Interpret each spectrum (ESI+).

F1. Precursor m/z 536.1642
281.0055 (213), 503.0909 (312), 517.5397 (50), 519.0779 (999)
Likely siloxane background ion. A better scan would help confirm this. Retention time: 83.8 min.

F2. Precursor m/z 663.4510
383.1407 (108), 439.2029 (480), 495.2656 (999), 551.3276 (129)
Likely Tris(2,4-di-tert-butylphenyl)phosphate, CC(C)(C)c1ccc(OP(=O)(Oc2ccc(C(C)(C)C)cc2C(C)(C)C)Oc2ccc(C(C)(C)C)cc2C(C)(C)C)c(C(C)(C)C)c1 or a close isomer (C42H63O4P, [M+H]+). Likely class: Organic phosphoric acids and derivatives. Retention time: 82.9 min.
Chance of each structure for C42H63O4P [M+H]+: Tris(2,4-di-tert-butylphenyl)phosphate, CC(C)(C)c1ccc(OP(=O)(Oc2ccc(C(C)(C)C)cc2C(C)(C)C)Oc2ccc(C(C)(C)C)cc2C(C)(C)C)c(C(C)(C)C)c1 (0.43) | tris(3,5-ditert-butylphenyl) phosphate, CC(C)(C)c1cc(OP(=O)(Oc2cc(C(C)(C)C)cc(C(C)(C)C)c2)Oc2cc(C(C)(C)C)cc(C(C)(C)C)c2)cc(C(C)(C)C)c1 (0.03) | not listed (0.54)
Fragment ions: 551.3276 = C34H48O4P+ | 495.2656 = C30H40O4P+ | 439.2029 = C26H32O4P+ | 383.1407 = C22H24O4P+

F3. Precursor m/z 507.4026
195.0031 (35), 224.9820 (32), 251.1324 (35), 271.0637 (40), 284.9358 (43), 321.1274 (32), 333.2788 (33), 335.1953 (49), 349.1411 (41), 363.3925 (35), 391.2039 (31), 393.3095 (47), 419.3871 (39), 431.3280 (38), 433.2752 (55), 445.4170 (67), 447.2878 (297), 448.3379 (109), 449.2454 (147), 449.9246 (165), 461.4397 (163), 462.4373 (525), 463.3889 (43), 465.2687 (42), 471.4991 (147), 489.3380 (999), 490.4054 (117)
Ion formula probably C31H55O5+. A better scan would help confirm this. Much of the strong signal is not assigned to this ion. Retention time: 84.1 min.

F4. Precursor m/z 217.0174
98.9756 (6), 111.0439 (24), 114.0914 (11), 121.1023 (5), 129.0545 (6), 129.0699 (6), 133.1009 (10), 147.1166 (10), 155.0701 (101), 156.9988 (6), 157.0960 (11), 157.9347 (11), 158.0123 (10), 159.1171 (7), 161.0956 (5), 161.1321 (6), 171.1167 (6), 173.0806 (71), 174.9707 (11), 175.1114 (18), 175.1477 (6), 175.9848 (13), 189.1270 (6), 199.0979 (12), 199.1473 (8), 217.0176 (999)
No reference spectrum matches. No confident formula. Mass differences fit C3H6 to 174.9707. By mass alone: 129.0545 C6H9O3+, 111.0439 C6H7O2+. Retention time: 83.1 min.

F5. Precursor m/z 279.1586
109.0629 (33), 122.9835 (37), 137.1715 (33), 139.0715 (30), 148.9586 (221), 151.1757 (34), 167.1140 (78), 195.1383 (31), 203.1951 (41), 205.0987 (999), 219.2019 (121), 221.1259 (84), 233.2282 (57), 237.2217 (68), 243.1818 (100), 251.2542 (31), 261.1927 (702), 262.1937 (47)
Composition C16H23O4+; not identified further. A better scan would help confirm this. Much of the strong signal is not assigned to this ion. Retention time: 83.5 min.

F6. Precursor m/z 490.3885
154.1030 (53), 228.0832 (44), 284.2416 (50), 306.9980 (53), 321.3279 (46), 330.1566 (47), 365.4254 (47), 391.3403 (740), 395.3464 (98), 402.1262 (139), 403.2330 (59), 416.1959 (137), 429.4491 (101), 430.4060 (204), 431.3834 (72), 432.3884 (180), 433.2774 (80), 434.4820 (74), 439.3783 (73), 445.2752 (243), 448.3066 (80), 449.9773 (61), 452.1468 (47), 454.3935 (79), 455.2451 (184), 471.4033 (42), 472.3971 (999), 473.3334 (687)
Ion formula probably C30H52NO4+. Much of the strong signal is not assigned to this ion. Retention time: 83.9 min.

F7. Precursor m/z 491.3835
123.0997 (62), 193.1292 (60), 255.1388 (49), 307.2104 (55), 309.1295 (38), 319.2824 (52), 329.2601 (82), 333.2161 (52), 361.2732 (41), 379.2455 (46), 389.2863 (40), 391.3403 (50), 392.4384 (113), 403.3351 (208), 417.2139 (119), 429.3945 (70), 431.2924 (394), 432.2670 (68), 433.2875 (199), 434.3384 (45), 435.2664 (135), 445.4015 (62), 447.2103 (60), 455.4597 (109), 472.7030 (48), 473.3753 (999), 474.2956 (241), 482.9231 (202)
Ion formula probably C29H51N2O4+. Retention time: 83.8 min.

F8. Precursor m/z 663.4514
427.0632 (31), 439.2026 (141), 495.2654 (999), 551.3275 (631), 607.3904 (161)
[M+H]+ of C42H63O4P, probably Tris(2,4-di-tert-butylphenyl)phosphate, CC(C)(C)c1ccc(OP(=O)(Oc2ccc(C(C)(C)C)cc2C(C)(C)C)Oc2ccc(C(C)(C)C)cc2C(C)(C)C)c(C(C)(C)C)c1. Likely class: Organic phosphoric acids and derivatives. Retention time: 83.9 min.
Chance of each structure for C42H63O4P [M+H]+: Tris(2,4-di-tert-butylphenyl)phosphate, CC(C)(C)c1ccc(OP(=O)(Oc2ccc(C(C)(C)C)cc2C(C)(C)C)Oc2ccc(C(C)(C)C)cc2C(C)(C)C)c(C(C)(C)C)c1 (0.80) | tris(3,5-ditert-butylphenyl) phosphate, CC(C)(C)c1cc(OP(=O)(Oc2cc(C(C)(C)C)cc(C(C)(C)C)c2)Oc2cc(C(C)(C)C)cc(C(C)(C)C)c2)cc(C(C)(C)C)c1 (0.04) | not listed (0.16)
Fragment ions: 607.3904 = C38H56O4P+ | 551.3275 = C34H48O4P+ | 495.2654 = C30H40O4P+ | 439.2026 = C26H32O4P+

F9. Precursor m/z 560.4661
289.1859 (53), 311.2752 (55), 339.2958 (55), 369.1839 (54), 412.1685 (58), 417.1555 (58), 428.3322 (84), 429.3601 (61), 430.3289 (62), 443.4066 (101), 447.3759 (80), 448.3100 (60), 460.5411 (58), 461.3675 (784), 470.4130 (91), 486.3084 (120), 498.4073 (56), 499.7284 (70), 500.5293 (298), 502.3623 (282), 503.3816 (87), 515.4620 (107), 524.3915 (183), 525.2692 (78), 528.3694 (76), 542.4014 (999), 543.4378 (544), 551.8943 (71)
Ion formula probably C35H62NO4+. A better scan would help confirm this. Retention time: 84.0 min.

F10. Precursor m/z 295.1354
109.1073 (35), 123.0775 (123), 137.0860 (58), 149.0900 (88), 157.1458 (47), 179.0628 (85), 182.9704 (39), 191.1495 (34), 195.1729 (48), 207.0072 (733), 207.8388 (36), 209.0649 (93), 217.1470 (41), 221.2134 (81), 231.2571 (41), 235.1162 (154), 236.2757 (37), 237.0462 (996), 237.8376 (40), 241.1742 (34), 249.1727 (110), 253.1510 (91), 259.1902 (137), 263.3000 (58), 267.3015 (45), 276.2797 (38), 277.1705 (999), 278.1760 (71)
Likely siloxane background ion. A better scan would help confirm this. Retention time: 83.1 min.

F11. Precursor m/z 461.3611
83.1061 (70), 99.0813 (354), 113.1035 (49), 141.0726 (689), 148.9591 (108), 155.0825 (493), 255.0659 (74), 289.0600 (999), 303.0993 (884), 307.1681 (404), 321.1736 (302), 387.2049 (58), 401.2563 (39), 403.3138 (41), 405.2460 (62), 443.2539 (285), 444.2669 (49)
Composition C29H49O4+; not identified further. A better scan would help confirm this. Much of the strong signal is not assigned to this ion. Retention time: 83.1 min.

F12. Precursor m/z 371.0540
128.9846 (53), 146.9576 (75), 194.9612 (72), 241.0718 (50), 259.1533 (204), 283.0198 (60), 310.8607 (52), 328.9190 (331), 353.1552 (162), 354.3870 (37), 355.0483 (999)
Likely metal adduct ion. A better scan would help confirm this. Retention time: 83.7 min.

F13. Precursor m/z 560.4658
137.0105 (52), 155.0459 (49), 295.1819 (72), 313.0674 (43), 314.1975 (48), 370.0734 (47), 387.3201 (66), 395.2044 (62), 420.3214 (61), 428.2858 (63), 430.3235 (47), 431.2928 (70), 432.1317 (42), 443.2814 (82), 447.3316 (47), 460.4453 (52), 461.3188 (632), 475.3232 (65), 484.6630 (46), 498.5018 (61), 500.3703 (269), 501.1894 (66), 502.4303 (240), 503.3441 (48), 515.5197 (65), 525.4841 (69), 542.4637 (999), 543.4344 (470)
Ion formula probably C35H62NO4+. Retention time: 83.0 min.

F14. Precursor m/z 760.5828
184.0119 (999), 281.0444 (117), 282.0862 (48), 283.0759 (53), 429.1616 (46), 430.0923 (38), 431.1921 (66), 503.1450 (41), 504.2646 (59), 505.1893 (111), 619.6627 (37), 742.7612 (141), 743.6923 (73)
Ion formula probably C42H83NO8P+. Retention time: 84.0 min.

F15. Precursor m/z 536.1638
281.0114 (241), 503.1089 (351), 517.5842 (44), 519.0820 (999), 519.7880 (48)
Likely siloxane background ion. A better scan would help confirm this. Retention time: 82.7 min.

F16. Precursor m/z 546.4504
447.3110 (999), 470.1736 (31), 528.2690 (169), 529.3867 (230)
Ion formula probably C34H60NO4+. A better scan would help confirm this. Much of the strong signal is not assigned to this ion. Retention time: 83.5 min.

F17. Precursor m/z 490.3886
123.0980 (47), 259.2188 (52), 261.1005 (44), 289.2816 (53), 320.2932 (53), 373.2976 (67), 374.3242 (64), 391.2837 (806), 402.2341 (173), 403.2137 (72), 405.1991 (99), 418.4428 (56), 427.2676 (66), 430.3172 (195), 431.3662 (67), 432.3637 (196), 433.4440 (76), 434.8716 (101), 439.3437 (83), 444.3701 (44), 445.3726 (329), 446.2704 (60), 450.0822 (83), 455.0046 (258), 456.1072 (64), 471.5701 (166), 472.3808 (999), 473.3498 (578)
Composition C30H52NO4+; not identified further. Retention time: 82.8 min.

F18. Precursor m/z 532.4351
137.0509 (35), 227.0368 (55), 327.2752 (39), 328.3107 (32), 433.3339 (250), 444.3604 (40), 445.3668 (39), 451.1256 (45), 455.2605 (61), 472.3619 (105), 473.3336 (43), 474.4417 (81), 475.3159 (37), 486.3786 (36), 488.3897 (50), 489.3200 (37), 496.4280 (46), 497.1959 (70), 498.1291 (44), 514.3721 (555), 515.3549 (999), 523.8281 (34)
Ion formula probably C33H58NO4+. A better scan would help confirm this. Much of the strong signal is not assigned to this ion. Retention time: 83.8 min.

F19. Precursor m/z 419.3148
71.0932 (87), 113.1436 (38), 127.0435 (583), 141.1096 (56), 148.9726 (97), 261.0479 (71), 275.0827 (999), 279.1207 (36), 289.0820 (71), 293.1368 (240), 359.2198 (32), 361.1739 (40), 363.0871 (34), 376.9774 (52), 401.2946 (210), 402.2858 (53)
Ion formula probably C26H43O4+. A better scan would help confirm this. Much of the strong signal is not assigned to this ion. Retention time: 82.9 min.

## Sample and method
Source: Mus musculus
Mass spectrometer: LTQ Orbitrap Velos Pro
Study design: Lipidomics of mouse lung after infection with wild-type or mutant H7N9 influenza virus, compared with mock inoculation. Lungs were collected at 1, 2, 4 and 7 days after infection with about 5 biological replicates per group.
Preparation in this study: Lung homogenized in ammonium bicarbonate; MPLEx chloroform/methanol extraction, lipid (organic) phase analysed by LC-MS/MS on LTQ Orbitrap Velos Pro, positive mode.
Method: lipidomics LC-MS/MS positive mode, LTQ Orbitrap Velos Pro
Material: lung
Time: 7 days
Data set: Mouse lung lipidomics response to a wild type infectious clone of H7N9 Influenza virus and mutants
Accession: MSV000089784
